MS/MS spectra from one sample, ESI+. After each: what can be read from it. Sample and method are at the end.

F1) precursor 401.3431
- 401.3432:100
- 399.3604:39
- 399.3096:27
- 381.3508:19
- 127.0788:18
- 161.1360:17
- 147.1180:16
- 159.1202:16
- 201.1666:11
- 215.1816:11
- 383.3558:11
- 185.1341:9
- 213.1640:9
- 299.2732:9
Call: Tentative composition C27H45O2+. A better scan would help confirm this. Much of the strong signal is not assigned to this ion. Elutes at 8.2 min.

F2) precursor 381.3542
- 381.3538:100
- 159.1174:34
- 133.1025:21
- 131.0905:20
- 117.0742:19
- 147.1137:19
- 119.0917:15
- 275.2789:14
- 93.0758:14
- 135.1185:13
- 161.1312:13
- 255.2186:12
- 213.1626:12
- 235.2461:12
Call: Tentative composition C28H45+. Elutes at 8.3 min.

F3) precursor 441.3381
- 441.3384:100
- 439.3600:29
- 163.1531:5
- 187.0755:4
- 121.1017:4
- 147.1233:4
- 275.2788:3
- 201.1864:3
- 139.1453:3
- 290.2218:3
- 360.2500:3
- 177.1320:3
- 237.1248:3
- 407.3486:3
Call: Ion formula C27H46NaO3+; adduct and structure open. Another ion of the same compound would help confirm this. Elutes at 8.3 min.

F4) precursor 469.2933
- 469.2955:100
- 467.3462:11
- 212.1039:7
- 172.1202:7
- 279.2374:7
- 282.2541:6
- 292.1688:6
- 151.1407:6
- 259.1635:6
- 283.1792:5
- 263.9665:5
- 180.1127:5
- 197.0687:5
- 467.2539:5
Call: Tentative composition C27H42NaO5+. Another ion of the same compound would help confirm this. Elutes at 8.4 min.

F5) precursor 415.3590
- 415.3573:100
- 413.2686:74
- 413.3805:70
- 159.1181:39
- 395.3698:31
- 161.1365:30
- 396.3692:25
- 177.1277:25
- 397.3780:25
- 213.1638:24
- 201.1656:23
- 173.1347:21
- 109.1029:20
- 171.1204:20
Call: Tentative composition C28H47O2+. Much of the strong signal is not assigned to this ion. Elutes at 8.5 min.

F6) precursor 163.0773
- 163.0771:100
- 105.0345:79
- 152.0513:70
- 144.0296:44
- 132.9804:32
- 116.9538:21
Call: Tentative composition C10H11O2+. Elutes at 8.6 min.

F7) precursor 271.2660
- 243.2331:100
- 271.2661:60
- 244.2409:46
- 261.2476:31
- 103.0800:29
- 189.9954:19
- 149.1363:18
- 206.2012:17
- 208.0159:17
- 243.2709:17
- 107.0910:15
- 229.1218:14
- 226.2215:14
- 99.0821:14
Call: Likely formula C17H34O2 ([M+H]+, ion C17H35O2+). Elutes at 8.6 min.

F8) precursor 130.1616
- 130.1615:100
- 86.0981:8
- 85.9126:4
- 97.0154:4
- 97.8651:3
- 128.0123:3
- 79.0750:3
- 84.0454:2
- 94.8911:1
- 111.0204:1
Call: Low-mass fragments fit 86.0981 C5H12N+. Elutes at 8.6 min.

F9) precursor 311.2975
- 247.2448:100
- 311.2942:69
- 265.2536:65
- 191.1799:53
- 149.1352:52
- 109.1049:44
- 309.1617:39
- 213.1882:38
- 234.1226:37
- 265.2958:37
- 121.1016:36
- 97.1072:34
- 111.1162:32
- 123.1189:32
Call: Likely the lipid FA 18:1 ethyl ester (C20H38O2, [M+H]+). Elutes at 8.9 min.

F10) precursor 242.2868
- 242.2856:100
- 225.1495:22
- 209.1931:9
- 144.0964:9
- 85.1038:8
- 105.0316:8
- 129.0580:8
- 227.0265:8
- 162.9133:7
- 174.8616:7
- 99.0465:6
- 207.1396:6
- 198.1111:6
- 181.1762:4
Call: Tentative composition C16H36N+. A better scan would help confirm this. Elutes at 9.0 min.

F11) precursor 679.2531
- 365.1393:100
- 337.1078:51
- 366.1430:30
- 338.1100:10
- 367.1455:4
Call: No annotation. Elutes at 9.1 min.

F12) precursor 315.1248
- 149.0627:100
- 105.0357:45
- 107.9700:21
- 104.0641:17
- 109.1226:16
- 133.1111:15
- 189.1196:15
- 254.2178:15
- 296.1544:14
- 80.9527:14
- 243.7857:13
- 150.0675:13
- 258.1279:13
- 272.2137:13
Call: Likely Diethylene glycol dibenzoate, O=C(OCCOCCOC(=O)c1ccccc1)c1ccccc1 (C18H18O5, [M+H]+). Elutes at 9.9 min.

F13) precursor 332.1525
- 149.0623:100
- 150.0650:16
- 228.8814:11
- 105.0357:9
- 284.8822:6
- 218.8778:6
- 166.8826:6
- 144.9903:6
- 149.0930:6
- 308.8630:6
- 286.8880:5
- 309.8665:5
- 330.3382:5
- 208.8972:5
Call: Tentative composition C18H22NO5+. Elutes at 10.0 min.
Peak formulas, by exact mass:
  m/z 149.0623 C9H9O2+
  m/z 105.0357 C7H5O+
Candidates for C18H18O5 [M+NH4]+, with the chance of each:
  0.10 Diethylene glycol dibenzoate, O=C(OCCOCCOC(=O)c1ccccc1)c1ccccc1
  0.90 something else

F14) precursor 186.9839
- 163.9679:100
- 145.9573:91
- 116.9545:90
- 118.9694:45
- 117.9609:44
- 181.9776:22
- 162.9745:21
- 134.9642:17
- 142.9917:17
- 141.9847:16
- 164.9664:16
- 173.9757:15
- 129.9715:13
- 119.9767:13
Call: Reads as inorganic or metal-containing ion. Elutes at 10.0 min.

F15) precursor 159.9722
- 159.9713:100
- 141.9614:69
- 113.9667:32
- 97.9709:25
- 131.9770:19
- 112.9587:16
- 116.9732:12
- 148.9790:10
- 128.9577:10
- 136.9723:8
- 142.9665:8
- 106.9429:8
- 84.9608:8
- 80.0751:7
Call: Tentative composition C4H2NO4S+. A better scan would help confirm this. Elutes at 10.0 min.
Peak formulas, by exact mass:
  m/z 159.9713 C4H2NO4S+ (precursor)
  m/z 141.9614 C4NO3S+ loss of H2O
  m/z 131.9770 C3H2NO3S+ loss of CO
  m/z 113.9667 C3NO2S+ loss of CH2O2
  m/z 97.9709 C3NOS+ loss of CH2O3

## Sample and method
Species: Homo sapiens
Instrument: maXis
Study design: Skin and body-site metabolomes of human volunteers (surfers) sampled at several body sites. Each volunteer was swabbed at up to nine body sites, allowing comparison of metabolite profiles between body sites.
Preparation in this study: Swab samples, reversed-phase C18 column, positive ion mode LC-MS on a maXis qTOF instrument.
Method: C18 column, positive mode, maXis
Material: swab, ear
Study: Surferbiome Morocco
MassIVE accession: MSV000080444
